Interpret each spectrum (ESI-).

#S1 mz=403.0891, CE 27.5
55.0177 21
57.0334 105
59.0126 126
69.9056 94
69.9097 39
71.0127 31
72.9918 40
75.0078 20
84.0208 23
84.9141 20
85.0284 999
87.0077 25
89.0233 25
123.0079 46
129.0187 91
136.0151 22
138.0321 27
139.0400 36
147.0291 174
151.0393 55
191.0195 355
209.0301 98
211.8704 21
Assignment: Ranked ion formulas (unconfirmed): C17H15N4O8- 0.29.

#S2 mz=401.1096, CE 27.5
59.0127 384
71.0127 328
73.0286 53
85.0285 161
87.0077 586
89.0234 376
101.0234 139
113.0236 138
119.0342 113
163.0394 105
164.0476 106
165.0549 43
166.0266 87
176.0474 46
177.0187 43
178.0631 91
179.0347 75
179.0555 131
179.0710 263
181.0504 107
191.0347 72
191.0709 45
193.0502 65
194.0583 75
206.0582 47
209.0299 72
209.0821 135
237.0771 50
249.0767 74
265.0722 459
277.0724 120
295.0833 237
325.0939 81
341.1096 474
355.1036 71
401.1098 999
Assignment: Ion formula C17H21O11-; adduct and structure open. Estimated probability 0.98.
Fragment ions: 113.0236 C5H5O3- | 163.0394 C9H7O3- | 164.0476 C9H8O3-• | 166.0266 C8H6O4-• | 177.0187 C9H5O4- | 178.0631 C10H10O3-• | 179.0347 C9H7O4- | 179.0555 C6H11O6- | 179.0710 C10H11O3- | 181.0504 C9H9O4- | 191.0347 C10H7O4- | 191.0709 C11H11O3- | 193.0502 C10H9O4- | 194.0583 C10H10O4-• | 209.0299 C6H9O8- | 209.0821 C11H13O4- | 237.0771 C12H13O5- | 249.0767 C13H13O5- | 265.0722 C13H13O6- | 277.0724 C14H13O6- | 295.0833 C14H15O7- | 325.0939 C15H17O8- (loss of C2H4O3) | 355.1036 C16H19O9- (loss of CH2O2) | 401.1098 precursor

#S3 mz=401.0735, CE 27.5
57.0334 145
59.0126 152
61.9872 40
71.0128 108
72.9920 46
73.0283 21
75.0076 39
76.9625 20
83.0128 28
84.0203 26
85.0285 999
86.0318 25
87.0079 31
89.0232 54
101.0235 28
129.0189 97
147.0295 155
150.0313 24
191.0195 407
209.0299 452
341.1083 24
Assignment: Tentative composition C16H17O12-.

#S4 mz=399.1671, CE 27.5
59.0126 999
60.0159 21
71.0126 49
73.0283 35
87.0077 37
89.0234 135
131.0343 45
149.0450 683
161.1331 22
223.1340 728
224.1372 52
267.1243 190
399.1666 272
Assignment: Precursor loses C5H8O4 to 267.1243. Ranked ion formulas (unconfirmed): C20H23N4O5- 0.45.

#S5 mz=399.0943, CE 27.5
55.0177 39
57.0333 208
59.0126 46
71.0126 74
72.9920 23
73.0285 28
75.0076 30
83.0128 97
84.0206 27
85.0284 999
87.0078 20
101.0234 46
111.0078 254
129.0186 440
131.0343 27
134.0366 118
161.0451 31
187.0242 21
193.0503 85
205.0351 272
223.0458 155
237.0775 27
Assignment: Ranked ion formulas (unconfirmed): C18H15N4O7- 0.38.

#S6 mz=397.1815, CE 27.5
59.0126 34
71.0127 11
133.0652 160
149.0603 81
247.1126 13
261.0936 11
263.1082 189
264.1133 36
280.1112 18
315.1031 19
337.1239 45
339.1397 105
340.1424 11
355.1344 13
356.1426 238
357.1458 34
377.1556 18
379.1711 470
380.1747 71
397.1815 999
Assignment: Precursor loses H2O to 379.1711.

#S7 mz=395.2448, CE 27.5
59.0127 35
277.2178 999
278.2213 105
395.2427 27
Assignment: Tentative composition C22H35O6-. Estimated probability 0.78.
Fragment ions: 277.2178 C18H29O2- | 395.2427 precursor

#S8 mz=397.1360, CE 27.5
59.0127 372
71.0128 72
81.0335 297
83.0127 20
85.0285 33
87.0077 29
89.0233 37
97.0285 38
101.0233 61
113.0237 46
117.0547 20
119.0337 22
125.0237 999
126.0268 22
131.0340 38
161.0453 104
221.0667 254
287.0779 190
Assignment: Ranked ion formulas (unconfirmed): C16H21N4O8- 0.36.

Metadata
Organism listed for the study: Lespedeza thunbergii subsp. Formosa
Acquired on: Q Exactive
Title: Reference metabolome of Lespedeza thunbergii subsp. Formosa, several tissues, redundant spectra removed
